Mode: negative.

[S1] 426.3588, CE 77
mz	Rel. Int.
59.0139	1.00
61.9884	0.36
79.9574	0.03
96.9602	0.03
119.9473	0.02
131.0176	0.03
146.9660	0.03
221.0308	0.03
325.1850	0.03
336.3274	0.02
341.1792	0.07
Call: By mass alone: 59.0139 C2H3O2-. Candidate ion formulas, none certain: C25H48NO4- (score 0.78, explains 47%). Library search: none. RT = 41 s

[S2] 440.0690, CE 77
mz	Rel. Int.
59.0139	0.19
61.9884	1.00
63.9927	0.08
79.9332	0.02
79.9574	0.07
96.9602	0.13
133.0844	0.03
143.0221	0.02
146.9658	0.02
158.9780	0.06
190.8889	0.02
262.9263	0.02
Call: Candidate ion formulas, none certain: C15H22NO10S2- (score 0.54, explains 70%). Under C15H22NO10S2-: assigned ions: 158.9780 CH3O9-, 96.9602 HO4S-, 59.0139 C2H3O2-. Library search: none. RT = 41 s

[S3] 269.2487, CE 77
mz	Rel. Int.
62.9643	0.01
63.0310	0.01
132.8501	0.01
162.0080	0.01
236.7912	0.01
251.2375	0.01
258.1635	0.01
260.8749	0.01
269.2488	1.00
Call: Ion formula probably C17H33O2-. RT = 44 s

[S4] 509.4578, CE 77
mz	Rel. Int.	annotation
59.0139	0.04	C2H3O2-
61.9884	0.58
79.9575	0.04
92.9283	0.03
119.9475	0.04
146.9660	0.19
154.9477	0.05
171.9841	0.03
225.9275	0.06
244.0888	0.03
255.2331	1.00	C16H31O2-
256.2366	0.04
283.2650	0.04	C18H35O2-
341.1224	0.03
365.1862	0.03
415.3216	0.21
416.3239	0.05
503.9423	0.03
Call: Ion formula probably C32H61O4-. RT = 45 s

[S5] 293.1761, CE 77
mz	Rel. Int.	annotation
71.0139	0.07	C3H3O2-
148.0531	0.03
192.1157	0.05
207.1389	0.02
220.1470	0.50	C14H20O2-•
221.1548	1.00	C14H21O2- (loss of C3H4O2)
236.1055	0.82	C13H16O4-•
293.1756	0.03	precursor
Call: Tentatively CC(C)(C)C1=CC(O)(CCC(=O)O)C=C(C(C)(C)C)C1=O or a related isomer (C17H26O4, [M-H]-). RT = 45 s.
Candidates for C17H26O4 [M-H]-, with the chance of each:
  CC(C)(C)C1=CC(O)(CCC(=O)O)C=C(C(C)(C)C)C1=O: 0.48
  2-(3,5-ditert-butyl-4-hydroxyphenoxy)propanoic acid, CC(Oc1cc(C(C)(C)C)c(O)c(C(C)(C)C)c1)C(=O)O: 0.10
  something else: 0.42

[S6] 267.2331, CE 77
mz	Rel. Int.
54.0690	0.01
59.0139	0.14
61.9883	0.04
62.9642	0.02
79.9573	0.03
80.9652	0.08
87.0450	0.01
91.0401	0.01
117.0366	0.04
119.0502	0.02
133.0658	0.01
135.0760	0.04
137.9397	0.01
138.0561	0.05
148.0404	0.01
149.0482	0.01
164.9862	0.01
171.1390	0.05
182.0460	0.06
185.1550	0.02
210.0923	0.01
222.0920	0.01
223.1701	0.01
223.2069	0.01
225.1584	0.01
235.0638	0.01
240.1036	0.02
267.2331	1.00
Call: Ion formula probably C17H31O2-. RT = 45 s

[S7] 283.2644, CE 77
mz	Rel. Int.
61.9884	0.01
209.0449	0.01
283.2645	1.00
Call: Ion formula C18H35O2-; adduct and structure open. A better scan would help confirm this. RT = 49 s

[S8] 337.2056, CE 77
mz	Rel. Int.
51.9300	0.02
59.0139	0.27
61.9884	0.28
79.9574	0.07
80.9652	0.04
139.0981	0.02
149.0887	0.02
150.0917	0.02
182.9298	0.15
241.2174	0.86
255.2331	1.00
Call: By mass alone: 59.0139 C2H3O2-. Candidate ion formulas, none certain: C16H33O5S- (score 0.16, explains 66%). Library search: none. RT = 55 s

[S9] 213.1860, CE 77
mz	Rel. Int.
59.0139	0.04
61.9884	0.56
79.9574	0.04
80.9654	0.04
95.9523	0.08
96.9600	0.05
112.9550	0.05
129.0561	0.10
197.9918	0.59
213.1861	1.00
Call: By mass alone: 59.0139 C2H3O2-. No confident formula. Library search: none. RT = 57 s

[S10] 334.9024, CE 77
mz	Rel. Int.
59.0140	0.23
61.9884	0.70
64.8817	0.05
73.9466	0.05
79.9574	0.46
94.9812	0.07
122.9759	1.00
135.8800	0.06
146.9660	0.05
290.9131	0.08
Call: Reads as inorganic or metal-containing ion. RT = 63 s

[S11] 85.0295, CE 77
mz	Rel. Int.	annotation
41.0034	0.12	C2HO- (loss of C2H4O)
47.9168	0.05
59.0140	0.05	C2H3O2- (loss of C2H2)
85.0296	1.00	precursor
Call: C4H5O2-; most likely C4H6O2 as [M-H]-. No structure assigned. RT = 66 s.
Candidates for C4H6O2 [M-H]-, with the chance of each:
  Vinyl acetate, C=COC(C)=O: 0.22
  2-oxabicyclo[2.1.0]pentan-5-ol, OC1C2COC12: 0.03
  something else: 0.75

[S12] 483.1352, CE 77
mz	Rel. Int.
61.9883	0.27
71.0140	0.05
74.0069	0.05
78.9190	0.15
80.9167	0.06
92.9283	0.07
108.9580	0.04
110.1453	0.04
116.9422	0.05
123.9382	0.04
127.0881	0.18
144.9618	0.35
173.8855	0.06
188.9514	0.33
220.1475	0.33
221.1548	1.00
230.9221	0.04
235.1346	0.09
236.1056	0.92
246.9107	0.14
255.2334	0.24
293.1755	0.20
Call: By mass alone: 127.0881 C6H11N2O-, 71.0140 C3H3O2-. No confident formula. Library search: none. RT = 73 s

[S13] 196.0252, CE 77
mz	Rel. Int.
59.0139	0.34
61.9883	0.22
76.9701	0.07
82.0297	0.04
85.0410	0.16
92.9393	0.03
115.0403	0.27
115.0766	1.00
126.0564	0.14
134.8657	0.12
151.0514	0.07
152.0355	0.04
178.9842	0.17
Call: Ion formula probably C8H6NO5-. Much of the strong signal is not assigned to this ion. RT = 86 s

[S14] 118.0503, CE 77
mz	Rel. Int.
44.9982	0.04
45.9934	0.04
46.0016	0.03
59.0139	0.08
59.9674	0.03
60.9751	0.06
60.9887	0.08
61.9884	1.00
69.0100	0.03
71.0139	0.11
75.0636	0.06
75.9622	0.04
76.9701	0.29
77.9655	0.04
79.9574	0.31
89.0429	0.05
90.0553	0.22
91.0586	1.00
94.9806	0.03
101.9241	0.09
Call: Losses from the precursor: CO to 90.0553, C4H8 to 61.9884. By mass alone: 71.0139 C3H3O2-, 59.0139 C2H3O2-. No confident formula. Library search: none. RT = 100 s

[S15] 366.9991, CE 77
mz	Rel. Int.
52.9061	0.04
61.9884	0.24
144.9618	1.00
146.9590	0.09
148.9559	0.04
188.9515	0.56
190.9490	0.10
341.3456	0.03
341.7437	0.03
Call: Candidate ion formulas, none certain: C11H13O10P2- (score 0.50, explains 54%). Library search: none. RT = 101 s

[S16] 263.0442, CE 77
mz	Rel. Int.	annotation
56.9594	0.17
59.0140	0.28	C2H3O2-
60.9752	0.20
61.9885	0.50
68.9458	0.20
78.9651	0.18
79.9576	0.30
80.9654	0.28
111.0201	1.00	C4H3N2O2- (loss of C5H9ClO3)
121.0300	0.37	C7H5O2- (loss of C2H7ClN2O3)
138.1698	0.21
Call: Ion formula C9H12ClN2O5-; adduct and structure open. A better scan would help confirm this. RT = 134 s

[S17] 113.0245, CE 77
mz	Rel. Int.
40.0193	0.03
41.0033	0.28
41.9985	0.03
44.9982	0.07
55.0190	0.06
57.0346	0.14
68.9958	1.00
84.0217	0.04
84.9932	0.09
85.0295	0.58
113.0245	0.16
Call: C5H5O3-; most likely C5H6O3 as [M-H]-. No structure assigned. The spectrum may be mixed. RT = 138 s

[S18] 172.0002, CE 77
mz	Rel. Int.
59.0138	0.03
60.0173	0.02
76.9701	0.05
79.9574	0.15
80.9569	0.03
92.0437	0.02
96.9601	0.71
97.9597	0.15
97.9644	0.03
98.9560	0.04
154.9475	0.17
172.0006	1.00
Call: Ion formula C3H7O6S-; adduct and structure open. Likely class: Organic sulfuric acids and derivatives. What was isolated is the M+1 isotope of that ion. RT = 139 s

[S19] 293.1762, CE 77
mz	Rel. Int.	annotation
55.9424	0.02
59.0140	0.03
61.9883	0.15
71.0140	0.09	C3H3O2-
79.9574	0.16
80.9652	0.05
87.0088	0.33	C3H3O3-
90.0593	0.02
96.9602	0.13
122.9760	0.04
126.9051	0.03
164.1089	0.02
183.0437	0.46
184.0286	0.03
192.1160	0.09
207.1393	0.04	C13H19O2- (loss of C4H6O2)
214.9140	0.04
218.0956	0.03
220.1470	0.64	C14H20O2-•
221.1549	1.00	C14H21O2- (loss of C3H4O2)
232.9245	0.03
235.1348	0.05	C14H19O3- (loss of C3H6O)
236.1055	0.83	C13H16O4-•
274.8814	0.07
293.1779	0.04	precursor
Call: Ion formula probably C17H25O4-. The call may need more than this one scan. RT = 164 s

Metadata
Organism or sample type: Mus musculus
Acquired on: Thermo orbitrap exploris 240
Run details: treatment: 13C-labelled BCAA (Leu, Ile, Val) tracer; time: 6 h; material: differentiated brown adipocytes; genotype: MBC knockout; chromatography: HILIC; ACQUITY UPLC BEH Amide (100 × 2.1mm, 1.7um); Cell
Title: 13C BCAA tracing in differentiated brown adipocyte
